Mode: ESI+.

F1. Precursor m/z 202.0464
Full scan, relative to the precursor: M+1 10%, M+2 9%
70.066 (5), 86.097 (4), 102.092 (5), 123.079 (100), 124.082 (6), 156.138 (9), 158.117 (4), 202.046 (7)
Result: Formula candidates: C7H12N3S2+ 0.17. RT = 3.7 min CE 30.

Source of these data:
Sample origin: Mus musculus gut microbiota
Instrument: Thermo Q Exactive Orbitrap
Time: 24 h
Method: HILIC positive mode
Treatment: 13C-cellulose
Dose: 4 g/L
Material: culture medium of fecal microbiota
Sample: matrix: Media
Study: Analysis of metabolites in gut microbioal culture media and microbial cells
